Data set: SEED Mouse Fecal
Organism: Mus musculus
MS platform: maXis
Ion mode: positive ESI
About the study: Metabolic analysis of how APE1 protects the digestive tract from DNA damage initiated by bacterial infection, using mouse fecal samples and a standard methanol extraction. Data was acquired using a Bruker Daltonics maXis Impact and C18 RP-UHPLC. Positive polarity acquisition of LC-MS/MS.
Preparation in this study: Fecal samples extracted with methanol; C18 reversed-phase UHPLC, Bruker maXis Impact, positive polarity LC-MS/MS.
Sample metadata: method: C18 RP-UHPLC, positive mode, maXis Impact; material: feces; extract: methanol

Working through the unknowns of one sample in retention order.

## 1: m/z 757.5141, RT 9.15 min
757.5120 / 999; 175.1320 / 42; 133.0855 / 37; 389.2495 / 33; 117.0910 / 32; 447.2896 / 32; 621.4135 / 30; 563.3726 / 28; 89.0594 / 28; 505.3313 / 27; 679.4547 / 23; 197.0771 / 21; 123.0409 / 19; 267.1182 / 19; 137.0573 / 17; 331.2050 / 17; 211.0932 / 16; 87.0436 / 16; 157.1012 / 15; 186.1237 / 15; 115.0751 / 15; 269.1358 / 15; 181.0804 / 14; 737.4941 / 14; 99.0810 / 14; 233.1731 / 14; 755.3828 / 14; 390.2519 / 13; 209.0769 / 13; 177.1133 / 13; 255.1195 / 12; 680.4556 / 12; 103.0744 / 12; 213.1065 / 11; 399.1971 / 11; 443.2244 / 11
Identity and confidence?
Fragments with one fitting formula: 157.1012 C12H13+, 89.0594 C4H9O2+, 87.0436 C4H7O2+. Possible markers: 89.0594 (polyethylene glycol unit).

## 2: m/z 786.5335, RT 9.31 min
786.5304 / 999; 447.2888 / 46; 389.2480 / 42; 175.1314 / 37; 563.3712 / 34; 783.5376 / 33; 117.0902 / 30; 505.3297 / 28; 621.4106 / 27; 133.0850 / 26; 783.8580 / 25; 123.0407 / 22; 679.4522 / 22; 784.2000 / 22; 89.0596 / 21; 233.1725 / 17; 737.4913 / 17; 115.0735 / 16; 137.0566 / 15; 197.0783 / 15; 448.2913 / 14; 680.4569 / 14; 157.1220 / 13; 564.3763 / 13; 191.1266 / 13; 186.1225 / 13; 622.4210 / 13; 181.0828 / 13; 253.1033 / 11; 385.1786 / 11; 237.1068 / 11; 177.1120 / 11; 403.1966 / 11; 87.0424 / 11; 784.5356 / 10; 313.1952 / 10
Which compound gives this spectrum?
Fragments with one fitting formula: 89.0596 C4H9O2+. Possible markers: 89.0596 (polyethylene glycol unit).

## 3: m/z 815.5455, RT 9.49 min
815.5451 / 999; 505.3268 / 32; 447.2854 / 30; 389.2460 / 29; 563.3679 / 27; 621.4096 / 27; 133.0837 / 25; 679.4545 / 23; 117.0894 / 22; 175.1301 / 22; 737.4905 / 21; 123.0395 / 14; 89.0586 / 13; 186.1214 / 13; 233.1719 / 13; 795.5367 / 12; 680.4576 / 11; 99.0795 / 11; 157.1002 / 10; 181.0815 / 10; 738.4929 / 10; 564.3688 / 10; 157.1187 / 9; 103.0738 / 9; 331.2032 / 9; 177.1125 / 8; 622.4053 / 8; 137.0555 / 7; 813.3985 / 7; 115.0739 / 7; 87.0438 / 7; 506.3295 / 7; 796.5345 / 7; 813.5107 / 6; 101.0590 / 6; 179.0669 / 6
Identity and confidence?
Mass differences fit HF to 795.5367. Fragments with one fitting formula: 89.0586 C4H9O2+, 87.0438 C4H7O2+. Possible markers: 89.0586 (polyethylene glycol unit).

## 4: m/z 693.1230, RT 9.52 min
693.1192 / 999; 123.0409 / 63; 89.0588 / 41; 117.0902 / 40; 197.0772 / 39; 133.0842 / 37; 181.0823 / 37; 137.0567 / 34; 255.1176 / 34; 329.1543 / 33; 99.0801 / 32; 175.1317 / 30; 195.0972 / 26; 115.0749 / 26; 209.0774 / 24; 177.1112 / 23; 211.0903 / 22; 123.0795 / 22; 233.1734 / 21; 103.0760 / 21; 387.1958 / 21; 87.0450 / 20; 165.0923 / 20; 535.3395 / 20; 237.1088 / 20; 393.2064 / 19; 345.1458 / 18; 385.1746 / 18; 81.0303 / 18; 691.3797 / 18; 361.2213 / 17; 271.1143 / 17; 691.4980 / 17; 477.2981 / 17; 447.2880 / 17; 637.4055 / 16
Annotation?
Fragments with one fitting formula: 89.0588 C4H9O2+, 87.0450 C4H7O2+. Possible markers: 89.0588 (polyethylene glycol unit).

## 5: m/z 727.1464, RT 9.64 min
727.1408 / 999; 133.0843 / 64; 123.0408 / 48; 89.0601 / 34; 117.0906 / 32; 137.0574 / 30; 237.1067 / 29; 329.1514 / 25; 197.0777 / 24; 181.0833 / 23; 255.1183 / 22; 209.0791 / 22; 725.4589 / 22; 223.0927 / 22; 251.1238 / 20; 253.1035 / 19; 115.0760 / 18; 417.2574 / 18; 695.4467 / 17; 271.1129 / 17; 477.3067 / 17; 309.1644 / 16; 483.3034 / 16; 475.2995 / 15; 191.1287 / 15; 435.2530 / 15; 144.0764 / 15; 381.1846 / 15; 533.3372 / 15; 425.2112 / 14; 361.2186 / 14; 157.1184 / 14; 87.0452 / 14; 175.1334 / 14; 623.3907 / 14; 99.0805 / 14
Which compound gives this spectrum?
Fragments with one fitting formula: 89.0601 C4H9O2+, 87.0452 C4H7O2+. Possible markers: 89.0601 (polyethylene glycol unit).

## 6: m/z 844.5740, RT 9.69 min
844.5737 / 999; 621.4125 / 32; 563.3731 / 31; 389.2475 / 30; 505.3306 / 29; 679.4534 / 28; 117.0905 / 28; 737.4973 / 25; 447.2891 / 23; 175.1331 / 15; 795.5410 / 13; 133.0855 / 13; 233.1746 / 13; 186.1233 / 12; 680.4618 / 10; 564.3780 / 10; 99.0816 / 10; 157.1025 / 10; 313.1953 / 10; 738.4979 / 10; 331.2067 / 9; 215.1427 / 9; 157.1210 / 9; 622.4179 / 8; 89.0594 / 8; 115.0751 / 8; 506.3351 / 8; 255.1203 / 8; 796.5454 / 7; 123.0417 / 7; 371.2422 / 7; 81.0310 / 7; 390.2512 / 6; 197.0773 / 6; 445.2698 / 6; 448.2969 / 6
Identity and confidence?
Fragments with one fitting formula: 157.1025 C12H13+, 99.0816 C6H11O+, 89.0594 C4H9O2+. Possible markers: 89.0594 (polyethylene glycol unit).

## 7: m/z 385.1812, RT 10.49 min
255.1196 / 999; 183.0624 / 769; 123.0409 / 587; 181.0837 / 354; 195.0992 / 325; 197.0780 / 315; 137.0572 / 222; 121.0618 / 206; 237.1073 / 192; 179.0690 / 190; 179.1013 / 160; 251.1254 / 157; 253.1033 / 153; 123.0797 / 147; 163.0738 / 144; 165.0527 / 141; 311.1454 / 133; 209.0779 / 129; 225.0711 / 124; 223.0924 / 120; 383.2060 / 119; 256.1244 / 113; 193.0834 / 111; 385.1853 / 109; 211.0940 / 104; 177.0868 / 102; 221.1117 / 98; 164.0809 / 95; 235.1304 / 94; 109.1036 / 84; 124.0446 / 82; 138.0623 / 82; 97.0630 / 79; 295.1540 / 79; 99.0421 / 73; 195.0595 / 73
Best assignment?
Ion formula probably C17H30NaO8+. (p = 0.60).
Assigned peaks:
  97.0630 C4H10NaO+
  99.0421 C3H8NaO2+
  121.0618 C6H10NaO+
  123.0409 C5H8NaO2+
  123.0797 C8H11O+
  137.0572 C6H10NaO2+
  163.0738 C8H12NaO2+
  165.0527 C7H10NaO3+
  179.0690 C8H12NaO3+
  181.0837 C8H14NaO3+
  183.0624 C7H12NaO4+
  193.0834 C9H14NaO3+ loss of C8H16O5
  195.0992 C9H16NaO3+ loss of C8H14O5
  197.0780 C8H14NaO4+ loss of C9H16O4
  209.0779 C9H14NaO4+ loss of C8H16O4
  211.0940 C9H16NaO4+ loss of C8H14O4
  235.1304 C12H20NaO3+ loss of C5H10O5
  251.1254 C12H20NaO4+ loss of C5H10O4
  253.1033 C11H18NaO5+ loss of C6H12O3
  255.1196 C11H20NaO5+ loss of C6H10O3
  311.1454 C14H24NaO6+ loss of C3H6O2
  385.1853 C17H30NaO8+ precursor

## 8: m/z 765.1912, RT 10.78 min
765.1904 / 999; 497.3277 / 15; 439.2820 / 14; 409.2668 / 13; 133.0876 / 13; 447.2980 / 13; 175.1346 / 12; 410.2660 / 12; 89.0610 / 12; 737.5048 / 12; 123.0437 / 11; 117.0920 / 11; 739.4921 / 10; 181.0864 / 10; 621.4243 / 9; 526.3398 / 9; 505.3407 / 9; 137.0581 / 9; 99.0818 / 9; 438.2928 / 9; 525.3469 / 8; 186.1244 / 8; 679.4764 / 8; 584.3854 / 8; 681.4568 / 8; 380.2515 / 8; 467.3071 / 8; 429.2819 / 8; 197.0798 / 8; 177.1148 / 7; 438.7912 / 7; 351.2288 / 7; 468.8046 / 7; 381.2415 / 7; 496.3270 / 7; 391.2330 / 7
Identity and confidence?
Ion formula probably C32H38NaO20+. A better scan would help confirm this.

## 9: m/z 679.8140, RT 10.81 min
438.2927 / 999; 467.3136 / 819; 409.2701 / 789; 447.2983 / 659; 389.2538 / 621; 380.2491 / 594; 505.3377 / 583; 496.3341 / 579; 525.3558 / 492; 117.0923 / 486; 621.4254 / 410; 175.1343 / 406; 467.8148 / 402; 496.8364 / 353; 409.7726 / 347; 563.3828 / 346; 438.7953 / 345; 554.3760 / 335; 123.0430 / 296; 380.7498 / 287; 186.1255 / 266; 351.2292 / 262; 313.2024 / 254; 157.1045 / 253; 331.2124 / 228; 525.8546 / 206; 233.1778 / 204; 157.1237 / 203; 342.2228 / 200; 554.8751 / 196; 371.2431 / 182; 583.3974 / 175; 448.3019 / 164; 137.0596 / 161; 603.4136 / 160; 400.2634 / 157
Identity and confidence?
Fragments with one fitting formula: 157.1237 C9H17O2+, 117.0923 C6H13O2+.

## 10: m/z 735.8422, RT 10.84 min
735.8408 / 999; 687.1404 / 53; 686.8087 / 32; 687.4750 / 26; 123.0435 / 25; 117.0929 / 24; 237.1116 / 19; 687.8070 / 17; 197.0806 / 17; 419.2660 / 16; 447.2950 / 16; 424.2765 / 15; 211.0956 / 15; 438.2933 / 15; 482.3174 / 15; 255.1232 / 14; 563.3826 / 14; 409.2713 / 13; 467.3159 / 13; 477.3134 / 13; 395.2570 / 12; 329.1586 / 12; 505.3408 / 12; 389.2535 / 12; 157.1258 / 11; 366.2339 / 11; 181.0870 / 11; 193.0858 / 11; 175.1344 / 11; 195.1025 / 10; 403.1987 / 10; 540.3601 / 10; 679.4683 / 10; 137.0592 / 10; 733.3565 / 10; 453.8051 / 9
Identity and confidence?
Not annotated.

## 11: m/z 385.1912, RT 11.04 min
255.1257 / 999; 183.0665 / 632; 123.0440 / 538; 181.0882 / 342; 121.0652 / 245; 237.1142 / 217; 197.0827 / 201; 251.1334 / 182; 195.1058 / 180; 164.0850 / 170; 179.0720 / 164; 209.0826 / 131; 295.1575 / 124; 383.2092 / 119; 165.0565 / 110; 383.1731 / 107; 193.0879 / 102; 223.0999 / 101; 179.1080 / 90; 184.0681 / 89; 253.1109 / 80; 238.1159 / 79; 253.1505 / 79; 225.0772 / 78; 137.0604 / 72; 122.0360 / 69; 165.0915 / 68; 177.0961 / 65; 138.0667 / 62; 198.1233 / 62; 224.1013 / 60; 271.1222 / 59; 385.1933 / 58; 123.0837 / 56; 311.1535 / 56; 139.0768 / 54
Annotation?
Reads as calcium adduct ion (CaC17H33N2O3S+). (p = 0.59)

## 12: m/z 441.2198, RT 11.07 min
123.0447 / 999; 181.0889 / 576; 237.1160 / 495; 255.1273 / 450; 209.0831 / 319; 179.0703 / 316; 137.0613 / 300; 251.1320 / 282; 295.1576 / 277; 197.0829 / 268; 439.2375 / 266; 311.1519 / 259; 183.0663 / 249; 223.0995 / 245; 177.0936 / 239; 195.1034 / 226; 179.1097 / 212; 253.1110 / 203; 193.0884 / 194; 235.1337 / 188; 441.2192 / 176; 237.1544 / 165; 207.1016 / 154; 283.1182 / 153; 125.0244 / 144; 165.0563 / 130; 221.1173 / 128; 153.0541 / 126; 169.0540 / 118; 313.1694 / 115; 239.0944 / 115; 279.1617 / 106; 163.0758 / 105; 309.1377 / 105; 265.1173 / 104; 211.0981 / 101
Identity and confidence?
Fragments with one fitting formula: 137.0613 C8H9O2+, 125.0244 C6H5O3+.

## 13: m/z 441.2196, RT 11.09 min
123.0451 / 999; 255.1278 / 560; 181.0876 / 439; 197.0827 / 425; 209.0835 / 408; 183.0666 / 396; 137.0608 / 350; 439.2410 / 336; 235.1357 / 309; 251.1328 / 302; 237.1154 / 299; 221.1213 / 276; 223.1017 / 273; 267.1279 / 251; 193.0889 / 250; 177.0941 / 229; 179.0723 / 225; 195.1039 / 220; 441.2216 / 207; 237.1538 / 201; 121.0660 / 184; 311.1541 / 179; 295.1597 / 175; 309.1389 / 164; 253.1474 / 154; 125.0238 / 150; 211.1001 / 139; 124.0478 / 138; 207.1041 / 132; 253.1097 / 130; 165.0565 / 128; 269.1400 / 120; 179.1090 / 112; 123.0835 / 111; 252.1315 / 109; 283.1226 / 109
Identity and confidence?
Ranked ion formulas (unconfirmed): C25H33N2O3S+ 0.10. Mass differences fit C6H10O4 to 295.1597. Fragments with one fitting formula: 123.0451 C7H7O2+, 121.0660 C8H9O+.

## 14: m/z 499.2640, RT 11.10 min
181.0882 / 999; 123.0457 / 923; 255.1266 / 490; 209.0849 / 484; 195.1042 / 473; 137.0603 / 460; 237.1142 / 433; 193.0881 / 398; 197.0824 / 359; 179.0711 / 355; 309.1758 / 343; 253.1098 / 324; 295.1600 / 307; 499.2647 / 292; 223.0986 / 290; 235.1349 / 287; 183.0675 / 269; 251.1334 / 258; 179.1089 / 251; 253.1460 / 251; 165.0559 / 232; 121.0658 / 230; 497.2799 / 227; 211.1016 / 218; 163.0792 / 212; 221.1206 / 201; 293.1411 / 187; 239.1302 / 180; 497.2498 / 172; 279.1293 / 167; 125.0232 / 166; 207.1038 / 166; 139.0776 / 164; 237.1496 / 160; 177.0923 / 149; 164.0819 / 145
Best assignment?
Fragments with one fitting formula: 121.0658 C8H9O+.

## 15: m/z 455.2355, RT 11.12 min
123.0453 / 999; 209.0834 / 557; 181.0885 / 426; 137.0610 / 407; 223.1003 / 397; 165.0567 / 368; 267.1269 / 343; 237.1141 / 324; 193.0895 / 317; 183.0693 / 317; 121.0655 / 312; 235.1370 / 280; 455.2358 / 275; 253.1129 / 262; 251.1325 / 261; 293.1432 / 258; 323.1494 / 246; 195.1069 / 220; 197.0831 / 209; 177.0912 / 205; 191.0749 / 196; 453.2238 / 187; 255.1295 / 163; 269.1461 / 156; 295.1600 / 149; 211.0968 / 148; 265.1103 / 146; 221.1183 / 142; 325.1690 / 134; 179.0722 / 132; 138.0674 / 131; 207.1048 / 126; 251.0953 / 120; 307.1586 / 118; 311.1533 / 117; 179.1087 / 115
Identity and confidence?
Ranked ion formulas (unconfirmed): C26H35N2O3S+ 0.16. Fragments with one fitting formula: 123.0453 C7H7O2+.

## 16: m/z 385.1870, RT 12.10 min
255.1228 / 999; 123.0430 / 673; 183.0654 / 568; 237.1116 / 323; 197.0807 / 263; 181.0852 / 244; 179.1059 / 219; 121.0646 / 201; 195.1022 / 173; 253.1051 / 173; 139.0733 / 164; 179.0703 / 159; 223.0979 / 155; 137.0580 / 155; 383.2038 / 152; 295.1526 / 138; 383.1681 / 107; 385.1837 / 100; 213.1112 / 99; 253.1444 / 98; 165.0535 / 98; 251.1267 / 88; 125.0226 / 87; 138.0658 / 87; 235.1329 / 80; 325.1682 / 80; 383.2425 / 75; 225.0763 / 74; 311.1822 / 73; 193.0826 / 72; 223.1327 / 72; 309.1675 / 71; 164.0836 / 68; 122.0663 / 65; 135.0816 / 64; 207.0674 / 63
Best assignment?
Ion formula probably C17H30NaO8+. (p = 0.60).
Assigned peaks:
  121.0646 C8H9O+
  125.0226 C6H5O3+
  135.0816 C9H11O+
  137.0580 C6H10NaO2+
  139.0733 C6H12NaO2+
  165.0535 C7H10NaO3+
  179.0703 C10H11O3+
  183.0654 C9H11O4+
  193.0826 C9H14NaO3+ loss of C8H16O5
  195.1022 C11H15O3+ loss of C6H15NaO5
  197.0807 C10H13O4+ loss of C7H17NaO4
  235.1329 C14H19O3+ loss of C3H11NaO5
  237.1116 C11H18NaO4+ loss of C6H12O4
  253.1051 C11H18NaO5+ loss of C6H12O3
  253.1444 C14H21O4+ loss of C3H9NaO4
  309.1675 C15H26NaO5+ loss of C2H4O3
  311.1822 C15H28NaO5+ loss of C2H2O3
  385.1837 C17H30NaO8+ precursor
